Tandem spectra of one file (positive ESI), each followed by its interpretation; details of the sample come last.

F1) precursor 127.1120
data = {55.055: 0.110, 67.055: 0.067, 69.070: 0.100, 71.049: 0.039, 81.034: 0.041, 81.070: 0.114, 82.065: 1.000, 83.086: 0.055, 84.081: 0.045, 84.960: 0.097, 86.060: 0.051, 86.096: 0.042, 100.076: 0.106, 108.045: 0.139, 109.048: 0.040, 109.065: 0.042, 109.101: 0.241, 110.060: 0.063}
Likely formula C8H14O ([M+H]+, ion C8H15O+). Some main peaks are unassigned, so the spectrum may be mixed. It comes off at 5.7 min.

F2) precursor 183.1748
data = {67.055: (0.221, "C5H7+ (C7H16O lost)"), 69.070: (0.121, "C5H9+ (C7H14O lost)"), 72.937: 0.095, 81.070: (0.328, "C6H9+ (C6H14O lost)"), 83.086: (0.155, "C6H11+ (C6H12O lost)"), 95.086: (0.624, "C7H11+ (C5H12O lost)"), 109.101: (0.910, "C8H13+ (C4H10O lost)"), 113.964: 1.000, 114.957: 0.174, 115.964: 0.124, 116.972: 0.115, 117.980: 0.272, 123.081: 0.083, 123.117: (0.184, "C9H15+ (C3H8O lost)"), 131.975: 0.298, 141.959: 0.227, 159.969: 0.205, 165.164: (0.120, "C12H21+ (H2O lost)")}
Likely formula C12H22O ([M+H]+, ion C12H23O+). It comes off at 5.8 min.

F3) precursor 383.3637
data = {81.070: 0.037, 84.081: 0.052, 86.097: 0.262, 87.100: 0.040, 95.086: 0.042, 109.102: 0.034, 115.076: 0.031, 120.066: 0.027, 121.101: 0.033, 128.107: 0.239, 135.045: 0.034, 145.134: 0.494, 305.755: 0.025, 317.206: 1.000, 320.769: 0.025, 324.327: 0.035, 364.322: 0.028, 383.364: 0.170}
Likely formula C23H46N2O2 ([M+H]+, ion C23H47N2O2+). It comes off at 6.3 min.

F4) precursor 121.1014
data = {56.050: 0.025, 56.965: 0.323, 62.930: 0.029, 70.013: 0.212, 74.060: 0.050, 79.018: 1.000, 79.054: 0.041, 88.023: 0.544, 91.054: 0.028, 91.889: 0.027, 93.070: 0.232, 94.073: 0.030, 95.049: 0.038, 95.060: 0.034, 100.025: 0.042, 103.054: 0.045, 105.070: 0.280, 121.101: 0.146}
Composition C9H13+; not identified further. Possibly formed in the source. Some main peaks are unassigned, so the spectrum may be mixed. It comes off at 5.5 min.

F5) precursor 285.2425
data = {57.070: (0.285, "C4H9+"), 62.060: 1.000, 67.055: (0.081, "C5H7+"), 69.070: (0.105, "C5H9+"), 81.070: (0.220, "C6H9+"), 83.086: (0.104, "C6H11+"), 95.086: (0.209, "C7H11+ (C10H22O3 lost)"), 97.101: (0.087, "C7H13+ (C10H20O3 lost)"), 107.086: (0.091, "C8H11+ (C9H22O3 lost)"), 109.101: (0.196, "C8H13+ (C9H20O3 lost)"), 111.117: (0.060, "C8H15+ (C9H18O3 lost)"), 121.101: (0.085, "C9H13+ (C8H20O3 lost)"), 123.117: (0.123, "C9H15+ (C8H18O3 lost)"), 127.112: (0.146, "C8H15O+ (C9H18O2 lost)"), 133.102: (0.121, "C10H13+ (C7H20O3 lost)"), 159.117: 0.061, 269.227: 0.098, 269.247: 0.154}
Composition C17H33O3+; not identified further. It comes off at 5.8 min.

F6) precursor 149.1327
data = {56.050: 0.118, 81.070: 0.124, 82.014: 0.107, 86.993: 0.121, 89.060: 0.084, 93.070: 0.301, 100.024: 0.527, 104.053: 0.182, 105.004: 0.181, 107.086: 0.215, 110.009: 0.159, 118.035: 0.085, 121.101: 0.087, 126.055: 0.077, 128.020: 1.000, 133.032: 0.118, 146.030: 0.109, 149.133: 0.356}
Ion formula probably C11H17+. Possibly formed in the source. Some main peaks are unassigned, so the spectrum may be mixed. It comes off at 5.7 min.

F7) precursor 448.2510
data = {67.055: (0.254, "C5H7+"), 79.054: (0.153, "C6H7+"), 81.070: (0.226, "C6H9+"), 86.006: (0.208, "C3H4NS+"), 91.054: (0.233, "C7H7+"), 93.070: (0.254, "C7H9+"), 95.086: (0.216, "C7H11+"), 105.070: (0.169, "C8H9+"), 107.086: (0.161, "C8H11+"), 116.071: (0.324, "C5H10NO2+"), 131.086: (0.151, "C10H11+"), 132.012: (1.000, "C4H6NO2S+"), 133.102: (0.140, "C10H13+"), 151.076: (0.280, "C9H11O2+"), 192.033: (0.157, "C6H10NO4S+"), 289.217: (0.140, "C19H29O2+ (C6H9NO2S lost)"), 388.231: (0.189, "C23H34NO2S+ (C2H4O2 lost)"), 448.252: (0.477, "C25H38NO4S+ (precursor)")}
Ion formula probably C25H38NO4S+. A better scan would help confirm this. It comes off at 4.9 min.

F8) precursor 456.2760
data = {69.070: (0.067, "C5H9+"), 81.070: (0.083, "C6H9+"), 95.086: (0.121, "C7H11+"), 105.070: (0.059, "C8H9+"), 107.086: (0.056, "C8H11+"), 109.101: (0.122, "C8H13+"), 119.086: (0.048, "C9H11+"), 121.102: (0.064, "C9H13+"), 133.101: (0.084, "C10H13+"), 135.117: (0.067, "C10H15+"), 159.117: (0.057, "C12H15+"), 165.091: (0.490, "C10H13O2+"), 173.025: 0.101, 191.068: 0.075, 201.020: (0.049, "C6H10NaO4S+"), 218.046: 0.364, 388.244: 0.128, 456.276: (1.000, "C22H43NNaO5S+ (precursor)")}
Likely formula C22H43NO5S ([M+Na]+, ion C22H43NNaO5S+). Another ion of the same compound would help confirm this. It comes off at 5.7 min.

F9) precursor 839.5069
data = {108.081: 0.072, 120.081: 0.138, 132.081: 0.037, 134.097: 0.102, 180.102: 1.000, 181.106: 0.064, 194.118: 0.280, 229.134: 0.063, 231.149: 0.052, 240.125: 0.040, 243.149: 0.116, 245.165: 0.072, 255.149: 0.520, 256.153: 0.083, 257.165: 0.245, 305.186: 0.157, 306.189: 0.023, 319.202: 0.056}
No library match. No confident formula. Fragments with one fitting formula: 134.097 C9H12N+, 120.081 C8H10N+, 108.081 C7H10N+. It comes off at 5.0 min.

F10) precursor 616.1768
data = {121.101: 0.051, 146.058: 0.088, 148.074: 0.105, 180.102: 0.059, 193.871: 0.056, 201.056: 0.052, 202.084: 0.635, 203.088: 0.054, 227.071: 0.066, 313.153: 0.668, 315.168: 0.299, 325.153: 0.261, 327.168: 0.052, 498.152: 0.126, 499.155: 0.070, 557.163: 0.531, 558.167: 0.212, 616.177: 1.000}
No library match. No confident formula. Fragments with one fitting formula: 121.101 C9H13+. It comes off at 4.6 min.

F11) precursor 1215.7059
data = {148.074: (0.198, "C7H11NNaO+"), 184.074: 0.024, 202.084: 0.901, 203.088: 0.089, 313.152: 0.031, 315.168: 1.000, 316.171: 0.152, 327.168: 0.195, 328.172: 0.032, 619.347: 0.039}
Ion formula probably C66H96N8NaO12+. It comes off at 4.5 min.
Chance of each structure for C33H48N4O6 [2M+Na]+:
Stercobilinogen, CCC1C(=O)NC(Cc2[nH]c(Cc3[nH]c(CC4NC(=O)C(C)C4CC)c(C)c3CCC(=O)O)c(CCC(=O)O)c2C)C1C (0.30)
other (0.70)

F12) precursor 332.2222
data = {57.070: (0.077, "C4H9+"), 58.066: (0.354, "C3H8N+"), 69.070: (0.041, "C5H9+"), 74.097: (0.396, "C4H12N+"), 91.054: (1.000, "C7H7+"), 91.890: 0.042, 92.058: 0.051, 95.086: (0.058, "C7H11+"), 97.065: (0.046, "C6H9O+"), 119.086: (0.042, "C9H11+"), 121.102: 0.031, 135.044: (0.772, "C8H7O2+ (C12H23NO lost)"), 135.117: 0.030, 136.048: 0.093, 149.060: 0.035, 240.269: 0.504, 241.272: 0.105, 332.222: (0.141, "C20H30NO3+ (precursor)")}
Ion formula probably C20H30NO3+. A better scan would help confirm this. It comes off at 5.4 min.

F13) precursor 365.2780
data = {81.070: (0.082, "C6H9+"), 93.070: (0.042, "C7H9+"), 95.086: (0.080, "C7H11+"), 107.086: (0.045, "C8H11+"), 109.101: (0.079, "C8H13+"), 119.086: (0.054, "C9H11+"), 121.102: (0.057, "C9H13+"), 126.053: (0.657, "C4H9NNaO2+"), 145.102: (0.050, "C11H13+"), 189.164: (0.057, "C14H21+ (C5H17N2NaO3 lost)"), 240.232: (0.321, "C15H30NO+ (C4H8NNaO2 lost)"), 241.236: 0.071, 262.214: (0.528, "C15H29NNaO+ (C4H9NO2 lost)"), 263.218: 0.063, 303.196: 0.044, 307.272: (0.578, "C17H36N2NaO+ (C2H2O2 lost)"), 308.276: 0.123, 365.278: (1.000, "C19H38N2NaO3+ (precursor)")}
Likely Lauramidopropyl betaine, CCCCCCCCCCCC(=O)NCCC[N+](C)(C)CC(=O)[O-] or a close isomer (C19H38N2O3, [M+Na]+). It comes off at 4.2 min.
Chance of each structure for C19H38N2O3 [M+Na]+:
Lauramidopropyl betaine, CCCCCCCCCCCC(=O)NCCC[N+](C)(C)CC(=O)[O-] (0.88)
other (0.12)

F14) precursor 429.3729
data = {60.045: 0.074, 69.070: (0.059, "C5H9+"), 90.977: 0.053, 95.086: (0.067, "C7H11+"), 106.050: 0.251, 116.034: 0.081, 145.061: 0.513, 149.096: (1.000, "C10H13O+"), 150.100: 0.107, 175.112: (0.115, "C12H15O+"), 189.128: (0.699, "C13H17O+"), 190.131: 0.092, 203.143: (0.114, "C14H19O+"), 280.264: 0.098, 298.274: 0.130, 326.269: 0.167, 395.291: 0.057, 413.302: 0.094}
Composition C29H49O2+; not identified further. Class: Prenol lipids. A better scan would help confirm this. It comes off at 5.3 min.
Chance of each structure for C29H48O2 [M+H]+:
CC(C)=CCCC(C)CCCC(C)CCCC1(C)CCc2c(C)c(O)c(C)c(C)c2O1 (0.09)
Cc1cc(C)c2c(c1C)OC(C)(CCCC(C)CCCC(C)CCCC1(C)CO1)CC2 (in silico) (0.05)
Cc1cc(C)c2c(c1C)OC(C)(CCCC(C)CCCC(C)CCCC(C)C=O)CC2 (in silico) (0.03)
other (0.83)

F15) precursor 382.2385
data = {57.070: (0.074, "C4H9+"), 67.055: (0.081, "C5H7+"), 72.081: (0.119, "C4H10N+"), 81.070: (0.068, "C6H9+"), 82.945: 0.122, 84.081: (0.214, "C5H10N+"), 86.097: (0.201, "C5H12N+"), 89.060: 0.074, 91.890: 0.097, 98.060: (0.164, "C5H8NO+"), 109.101: (0.090, "C8H13+"), 131.049: (0.068, "C9H7O+"), 135.044: (0.700, "C8H7O2+"), 159.149: 0.135, 161.060: (0.090, "C10H9O2+"), 187.076: (0.086, "C12H11O2+ (C12H21NO lost)"), 343.222: 1.000, 382.238: (0.825, "C24H32NO3+ (precursor)")}
Likely formula C24H31NO3 ([M+H]+, ion C24H32NO3+). It comes off at 6.1 min.
Chance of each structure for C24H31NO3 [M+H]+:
O=C(C=CC=CCCCCCCC=Cc1ccc2c(c1)OCO2)N1CCCC1 (0.44)
CC(C)CNC(=O)C=CC=CC=CCCCCC=Cc1ccc2c(c1)OCO2 (in silico) (0.06)
other (0.50)

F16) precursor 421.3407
data = {67.055: (0.084, "C5H7+"), 80.948: 0.081, 81.070: (0.134, "C6H9+"), 90.977: 0.121, 91.890: 0.090, 95.086: (0.196, "C7H11+"), 105.070: (0.075, "C8H9+"), 107.086: (0.108, "C8H11+"), 109.101: (0.093, "C8H13+"), 126.053: (0.619, "C4H9NNaO2+"), 149.097: (0.075, "C10H13O+"), 151.075: (0.109, "C9H11O2+"), 165.092: (0.095, "C10H13O2+"), 171.117: (0.074, "C13H15+"), 296.295: (0.219, "C19H38NO+ (C4H8NNaO2 lost)"), 318.277: (0.332, "C19H37NNaO+ (C4H9NO2 lost)"), 363.334: (0.261, "C21H44N2NaO+ (C2H2O2 lost)"), 421.341: (1.000, "C23H46N2NaO3+ (precursor)")}
[M+Na]+ of C23H46N2O3; a weak lead is pendecamaine, CCCCCCCCCCCCCCCC(=O)NCCC[N+](C)(C)CC(=O)[O-] or something close to it. It comes off at 5.2 min.
Chance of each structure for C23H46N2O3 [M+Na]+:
pendecamaine, CCCCCCCCCCCCCCCC(=O)NCCC[N+](C)(C)CC(=O)[O-] (0.65)
other (0.35)

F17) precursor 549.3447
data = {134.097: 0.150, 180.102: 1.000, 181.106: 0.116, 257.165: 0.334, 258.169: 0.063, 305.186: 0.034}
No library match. Ranked ion formulas (unconfirmed): C32H45N4O4+ 0.09. Fragments with one fitting formula: 134.097 C9H12N+. It comes off at 4.3 min.

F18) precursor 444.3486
data = {69.070: (0.048, "C5H9+"), 81.070: (0.054, "C6H9+"), 93.070: (0.179, "C7H9+"), 95.086: (0.065, "C7H11+"), 109.101: (0.051, "C8H13+"), 119.086: (0.081, "C9H11+"), 124.112: (0.604, "C8H14N+"), 133.102: (0.048, "C10H13+"), 135.081: (0.055, "C9H11O+"), 142.123: (0.736, "C8H16NO+"), 143.127: 0.055, 144.102: (0.095, "C7H14NO2+"), 149.096: (0.102, "C10H13O+"), 162.113: (0.163, "C7H16NO3+"), 165.091: (0.091, "C10H13O2+"), 189.128: (0.052, "C13H17O+"), 238.144: (0.134, "C13H20NO3+"), 444.348: (1.000, "C28H46NO3+ (precursor)")}
Ion formula probably C28H46NO3+. It comes off at 4.8 min.

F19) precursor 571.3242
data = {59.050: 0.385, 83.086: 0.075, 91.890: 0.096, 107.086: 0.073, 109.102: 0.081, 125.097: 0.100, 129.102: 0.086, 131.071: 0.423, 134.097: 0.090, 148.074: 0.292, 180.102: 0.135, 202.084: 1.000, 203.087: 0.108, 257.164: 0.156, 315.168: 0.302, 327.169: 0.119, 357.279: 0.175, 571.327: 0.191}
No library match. No confident formula. Fragments with one fitting formula: 134.097 C9H12N+, 131.071 C6H11O3+, 129.102 C6H13N2O+, 125.097 C8H13O+, 109.102 C8H13+, 107.086 C8H11+, 83.086 C6H11+, 59.050 C3H7O+. It comes off at 4.3 min.

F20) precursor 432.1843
data = {69.070: (0.163, "C5H9+"), 81.070: (0.254, "C6H9+"), 95.086: (0.219, "C7H11+"), 105.070: (0.167, "C8H9+"), 107.086: (0.257, "C8H11+"), 119.086: (1.000, "C9H11+"), 133.102: (0.155, "C10H13+"), 135.081: (0.450, "C9H11O+"), 135.117: (0.155, "C10H15+"), 161.133: (0.136, "C12H17+"), 271.207: (0.124, "C19H27O+ (C4H3NO4S lost)"), 273.222: 0.120, 290.122: (0.225, "C16H20NO2S+ (C7H10O3 lost)"), 292.100: (0.118, "C15H18NO3S+ (C8H12O2 lost)"), 357.280: 0.215, 362.143: (0.329, "C19H24NO4S+ (C4H6O lost)"), 386.178: (0.153, "C22H28NO3S+ (CH2O2 lost)"), 432.185: (0.293, "C23H30NO5S+ (precursor)")}
Ion formula probably C23H30NO5S+. It comes off at 4.9 min.

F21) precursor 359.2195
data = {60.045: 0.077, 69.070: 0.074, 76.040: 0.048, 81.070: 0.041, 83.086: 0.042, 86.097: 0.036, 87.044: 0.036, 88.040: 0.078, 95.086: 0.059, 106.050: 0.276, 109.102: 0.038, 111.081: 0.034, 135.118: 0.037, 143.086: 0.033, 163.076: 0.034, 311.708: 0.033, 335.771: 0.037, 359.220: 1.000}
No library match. No confident formula. Fragments with one fitting formula: 143.086 C11H11+, 135.118 C10H15+, 111.081 C7H11O+, 109.102 C8H13+, 106.050 C3H8NO3+, 95.086 C7H11+, 88.040 C3H6NO2+, 87.044 C4H7O2+, 86.097 C5H12N+, 83.086 C6H11+, 81.070 C6H9+, 76.040 C2H6NO2+, 69.070 C5H9+, 60.045 C2H6NO+. It comes off at 5.3 min.

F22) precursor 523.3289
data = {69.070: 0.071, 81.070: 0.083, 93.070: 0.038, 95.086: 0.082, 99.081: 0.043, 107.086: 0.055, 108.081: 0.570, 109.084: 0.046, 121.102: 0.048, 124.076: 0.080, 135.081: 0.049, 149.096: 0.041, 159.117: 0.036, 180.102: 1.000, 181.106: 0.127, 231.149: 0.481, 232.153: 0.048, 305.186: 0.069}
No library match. Ranked ion formulas (unconfirmed): C30H43N4O4+ 0.14. Fragments with one fitting formula: 124.076 C7H10NO+, 108.081 C7H10N+, 107.086 C8H11+, 95.086 C7H11+, 81.070 C6H9+, 69.070 C5H9+. It comes off at 4.6 min.

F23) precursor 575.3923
data = {81.070: (0.166, "C6H9+"), 95.086: (0.123, "C7H11+"), 97.065: (0.121, "C6H9O+"), 107.086: (0.125, "C8H11+"), 121.101: (0.125, "C9H13+"), 259.131: (0.131, "C14H20NaO3+"), 261.146: (0.156, "C14H22NaO3+"), 281.173: (0.196, "C14H26NaO4+"), 283.188: (0.167, "C14H28NaO4+"), 287.162: (0.252, "C16H24NaO3+"), 289.177: (0.147, "C16H26NaO3+"), 297.167: (0.193, "C14H26NaO5+"), 317.208: (0.156, "C18H30NaO3+"), 325.199: (0.140, "C16H30NaO5+"), 337.235: (0.104, "C18H34NaO4+"), 351.214: (0.177, "C18H32NaO5+"), 353.230: (0.334, "C18H34NaO5+"), 575.392: (1.000, "C32H56NaO7+ (precursor)")}
Ion formula probably C32H56NaO7+. It comes off at 5.7 min.

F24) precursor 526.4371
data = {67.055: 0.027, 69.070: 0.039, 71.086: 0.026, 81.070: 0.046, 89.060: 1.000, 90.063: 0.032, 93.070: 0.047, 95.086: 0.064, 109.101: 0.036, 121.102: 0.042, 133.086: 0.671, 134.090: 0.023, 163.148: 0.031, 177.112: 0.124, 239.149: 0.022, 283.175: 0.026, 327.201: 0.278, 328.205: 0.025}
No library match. No confident formula. Fragments with one fitting formula: 133.086 C6H13O3+, 95.086 C7H11+, 89.060 C4H9O2+. It comes off at 6.2 min.

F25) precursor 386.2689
data = {67.055: (0.086, "C5H7+"), 69.070: (0.091, "C5H9+"), 81.070: (0.137, "C6H9+"), 86.097: (0.296, "C5H12N+"), 89.060: 0.133, 95.086: (0.132, "C7H11+"), 107.049: (0.081, "C7H7O+"), 107.085: (0.077, "C8H11+"), 109.101: (0.095, "C8H13+"), 112.076: (0.142, "C6H10NO+"), 121.101: (0.102, "C9H13+"), 123.044: (0.748, "C7H7O2+"), 149.060: (0.093, "C9H9O2+"), 163.076: (0.121, "C10H11O2+"), 301.181: (0.151, "C19H25O3+ (C5H11N lost)"), 324.327: 0.118, 342.207: (0.114, "C21H28NO3+ (C3H8 lost)"), 386.269: (1.000, "C24H36NO3+ (precursor)")}
Ion formula probably C24H36NO3+. It comes off at 5.5 min.

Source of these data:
Source: Homo sapiens
MS platform: Q Exactive
Preparation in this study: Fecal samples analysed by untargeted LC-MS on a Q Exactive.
Clinical group: inflammatory bowel disease
Material: feces
Project: IBD Stool Samples Metabolomics
